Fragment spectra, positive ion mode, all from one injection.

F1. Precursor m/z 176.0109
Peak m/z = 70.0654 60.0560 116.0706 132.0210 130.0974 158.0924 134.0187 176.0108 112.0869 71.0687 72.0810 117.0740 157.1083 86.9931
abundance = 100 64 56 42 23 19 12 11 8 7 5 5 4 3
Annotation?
Neutral losses: CO2 to 132.0210. No confident formula. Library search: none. Eluted at 0.3 min.

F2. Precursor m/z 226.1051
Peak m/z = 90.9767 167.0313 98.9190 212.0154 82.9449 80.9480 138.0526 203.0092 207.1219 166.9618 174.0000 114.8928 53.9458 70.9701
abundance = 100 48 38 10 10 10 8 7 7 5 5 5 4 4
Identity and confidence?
Tentative composition C9H17NNaO4+. Much of the strong signal is not assigned to this ion. Eluted at 0.3 min.

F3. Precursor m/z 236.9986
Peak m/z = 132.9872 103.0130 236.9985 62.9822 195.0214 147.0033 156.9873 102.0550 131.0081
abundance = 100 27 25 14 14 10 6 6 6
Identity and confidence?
Reads as inorganic or metal-containing ion. Eluted at 0.3 min.

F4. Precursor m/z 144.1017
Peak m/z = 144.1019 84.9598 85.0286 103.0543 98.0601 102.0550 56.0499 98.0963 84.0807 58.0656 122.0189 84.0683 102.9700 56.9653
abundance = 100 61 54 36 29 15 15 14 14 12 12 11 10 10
ann = [precursor] - [C4H5O2+ loss of C3H9N] - [C5H8NO+ loss of C2H6O] [C4H8NO2+ loss of C3H6] [C3H6N+ loss of C4H8O2] [C6H12N+ loss of CH2O2] [C5H10N+ loss of C2H4O2] [C3H8N+ loss of C4H6O2] - - - -
Which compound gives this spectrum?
Ion formula C7H14NO2+; adduct and structure open. Eluted at 0.5 min.

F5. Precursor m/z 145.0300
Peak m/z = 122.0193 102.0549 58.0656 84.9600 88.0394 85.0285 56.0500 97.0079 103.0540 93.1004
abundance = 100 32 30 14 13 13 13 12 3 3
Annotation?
Fragments with one fitting formula: 85.0285 C4H5O2+, 56.0500 C3H6N+. No confident formula. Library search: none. Eluted at 0.6 min.

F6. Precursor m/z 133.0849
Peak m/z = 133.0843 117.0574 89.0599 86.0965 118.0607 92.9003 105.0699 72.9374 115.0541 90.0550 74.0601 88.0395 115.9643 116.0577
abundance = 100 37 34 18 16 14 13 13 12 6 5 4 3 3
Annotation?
Fragments with one fitting formula: 90.0550 C3H8NO2+, 89.0599 C4H9O2+, 88.0395 C3H6NO2+, 74.0601 C3H8NO+. Often a marker: 89.0599 (polyethylene glycol unit); isomers are possible. No confident formula. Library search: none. Eluted at 0.9 min.

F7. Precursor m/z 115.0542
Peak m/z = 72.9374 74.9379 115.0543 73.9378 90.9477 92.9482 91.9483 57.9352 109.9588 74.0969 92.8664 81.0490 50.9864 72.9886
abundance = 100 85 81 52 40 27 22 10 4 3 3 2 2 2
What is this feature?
Ion formula C9H7+; adduct and structure open. Possibly formed in the source. Much of the strong signal is not assigned to this ion. Eluted at 5.1 min.

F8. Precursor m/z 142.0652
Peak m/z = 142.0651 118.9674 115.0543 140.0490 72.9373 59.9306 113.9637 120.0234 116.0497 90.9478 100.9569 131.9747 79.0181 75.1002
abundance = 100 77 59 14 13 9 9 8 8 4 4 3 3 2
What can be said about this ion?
Ion formula C10H8N+; adduct and structure open. Eluted at 5.1 min.

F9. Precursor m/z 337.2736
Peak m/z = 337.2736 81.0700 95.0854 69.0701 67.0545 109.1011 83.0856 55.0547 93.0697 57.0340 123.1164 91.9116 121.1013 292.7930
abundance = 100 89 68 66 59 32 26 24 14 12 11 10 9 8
ann = [precursor] [C6H9+] [C7H11+] [C5H9+] [C5H7+] [C8H13+] [C6H11+] [C4H7+] [C7H9+] [C3H5O+] [C9H15+] - [C9H13+] -
What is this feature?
A weak lead: MG 18:2, C21H38O4, [M+H-H2O]+. Eluted at 5.7 min.

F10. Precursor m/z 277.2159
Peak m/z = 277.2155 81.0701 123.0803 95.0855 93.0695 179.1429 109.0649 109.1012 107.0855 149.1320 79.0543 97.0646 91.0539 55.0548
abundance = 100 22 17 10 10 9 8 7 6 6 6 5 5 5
ann = [precursor] [C6H9+ loss of C12H20O2] [C8H11O+ loss of C10H18O] [C7H11+ loss of C11H18O2] [C7H9+ loss of C11H20O2] [C12H19O+ loss of C6H10O] [C7H9O+ loss of C11H20O] [C8H13+ loss of C10H16O2] [C8H11+ loss of C10H18O2] [C11H17+ loss of C7H12O2] [C6H7+ loss of C12H22O2] [C6H9O+ loss of C12H20O] [C7H7+ loss of C11H22O2] [C4H7+]
What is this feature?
Tentatively 3,4-Dimethyl-5-pentyl-2-furanheptanoic acid, CCCCCc1oc(CCCCCCC(=O)O)c(C)c1C (C18H30O3, [M+H-H2O]+). Likely class: Hydroxy acids and derivatives. Eluted at 5.9 min.
Structure candidates for C18H30O3 [M+H-H2O]+, most likely first: 3,4-Dimethyl-5-pentyl-2-furanheptanoic acid, CCCCCc1oc(CCCCCCC(=O)O)c(C)c1C, p=57%; other, p=43%

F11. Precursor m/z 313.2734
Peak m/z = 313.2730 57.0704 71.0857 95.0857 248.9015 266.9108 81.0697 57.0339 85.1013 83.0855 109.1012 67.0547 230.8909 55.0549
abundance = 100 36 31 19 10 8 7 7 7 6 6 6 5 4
ann = [precursor] [C4H9+] [C5H11+] [C7H11+] - - [C6H9+] [C3H5O+] [C6H13+] [C6H11+] [C8H13+] [C5H7+] - [C4H7+]
Best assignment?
A weak lead: MG 16:0, C19H38O4, [M+H-H2O]+. Eluted at 6.2 min.

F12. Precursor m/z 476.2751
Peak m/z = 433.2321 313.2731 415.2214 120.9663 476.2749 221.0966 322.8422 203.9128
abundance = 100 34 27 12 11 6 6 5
ann = [C19H39NaO7P+ loss of C2H5N] [C19H37O3+ loss of C2H7NNaO4P] [C19H37NaO6P+ loss of C2H7NO] - [precursor] - - -
Annotation?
A weak lead: LPE 16:0, C21H44NO7P, [M+Na]+. Eluted at 6.2 min.

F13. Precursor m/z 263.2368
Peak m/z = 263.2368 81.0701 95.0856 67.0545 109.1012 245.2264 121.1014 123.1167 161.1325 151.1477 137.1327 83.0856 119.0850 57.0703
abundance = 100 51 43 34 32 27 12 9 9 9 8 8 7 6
ann = [precursor] [C6H9+ loss of C12H22O] [C7H11+ loss of C11H20O] [C5H7+ loss of C13H24O] [C8H13+ loss of C10H18O] [C18H29+ loss of H2O] [C9H13+ loss of C9H18O] [C9H15+ loss of C9H16O] [C12H17+ loss of C6H14O] [C11H19+ loss of C7H12O] [C10H17+ loss of C8H14O] [C6H11+ loss of C12H20O] [C9H11+ loss of C9H20O] [C4H9+]
What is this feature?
Ion formula C18H31O+; adduct and structure open. Eluted at 6.4 min.

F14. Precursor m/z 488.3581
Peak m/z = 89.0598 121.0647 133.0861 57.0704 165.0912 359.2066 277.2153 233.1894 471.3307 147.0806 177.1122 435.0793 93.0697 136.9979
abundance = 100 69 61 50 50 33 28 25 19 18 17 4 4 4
ann = - [C8H9O+] - [C4H9+ from *C(C)(C)C] [C10H13O2+] [C18H31O7+ from *c1ccc(OCCOCCOCCOCCOCCOCCO)cc1] - [C16H25O+ from *CCOc1ccc(C(C)(C)CC(C)(C)C)cc1] [C26H47O7+ loss of NH3] [C10H11O+] - - - -
Which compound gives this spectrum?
Likely CC(C)(C)CC(C)(C)c1ccc(OCCOCCOCCOCCOCCOCCO)cc1 (C26H46O7, [M+NH4]+). Eluted at 6.5 min.
Structure candidates for C26H46O7 [M+NH4]+, most likely first: CC(C)(C)CC(C)(C)c1ccc(OCCOCCOCCOCCOCCOCCO)cc1, p=78%; other, p=22%

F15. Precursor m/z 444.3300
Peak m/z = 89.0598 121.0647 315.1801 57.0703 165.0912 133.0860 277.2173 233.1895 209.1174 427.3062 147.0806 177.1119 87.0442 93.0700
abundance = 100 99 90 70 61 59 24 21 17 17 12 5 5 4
ann = - [C8H9O+] [C16H27O6+ from *c1ccc(OCCOCCOCCOCCOCCO)cc1] [C4H9+ from *C(C)(C)C] [C10H13O2+] - - [C16H25O+ from *CCOc1ccc(C(C)(C)CC(C)(C)C)cc1] [C12H17O3+] [C24H43O6+ loss of NH3] [C10H11O+] - [C4H7O2+] [C7H9+]
Annotation?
Likely CC(C)(C)CC(C)(C)c1ccc(OCCOCCOCCOCCOCCO)cc1 (C24H42O6, [M+NH4]+). Likely class: Benzene and substituted derivatives. Eluted at 6.5 min.
Structure candidates for C24H42O6 [M+NH4]+, most likely first: CC(C)(C)CC(C)(C)c1ccc(OCCOCCOCCOCCOCCO)cc1, p=77%; other, p=23%

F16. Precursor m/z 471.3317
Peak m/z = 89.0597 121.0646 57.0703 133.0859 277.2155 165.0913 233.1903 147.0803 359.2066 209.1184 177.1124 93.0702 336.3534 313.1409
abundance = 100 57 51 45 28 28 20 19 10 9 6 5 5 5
ann = - [C8H9O+] [C4H9+ from *C(C)(C)C] - [C18H29O2+ from *CCOCCOc1ccc(C(C)(C)CC(C)(C)C)cc1] [C10H13O2+] [C16H25O+ from *CCOc1ccc(C(C)(C)CC(C)(C)C)cc1] [C10H11O+] [C18H31O7+ from *c1ccc(OCCOCCOCCOCCOCCOCCO)cc1] - - [C7H9+] - -
Best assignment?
Likely CC(C)(C)CC(C)(C)c1ccc(OCCOCCOCCOCCOCCOCCO)cc1 (C26H46O7, [M+H]+). Likely class: Benzene and substituted derivatives. Eluted at 6.5 min.
Structure candidates for C26H46O7 [M+H]+, most likely first: CC(C)(C)CC(C)(C)c1ccc(OCCOCCOCCOCCOCCOCCO)cc1, p=77%; other, p=23%

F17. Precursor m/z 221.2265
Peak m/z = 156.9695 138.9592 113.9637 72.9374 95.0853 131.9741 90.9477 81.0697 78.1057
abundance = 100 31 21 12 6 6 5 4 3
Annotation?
Tentative composition C16H29+. The call may need more than this one scan. Much of the strong signal is not assigned to this ion. Eluted at 8.3 min.

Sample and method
Species: Mus musculus
MS platform: Q Exactive
Time: day 64
Social defeat: yes
Material: blood plasma
Latitude and longitude as deposited: 40.10 N, 107.25 W
Strain: C57BL/6N
Method: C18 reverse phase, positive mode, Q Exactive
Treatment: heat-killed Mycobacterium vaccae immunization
Setting: normal light:dark cycle
Title: ONR Primary - plasma
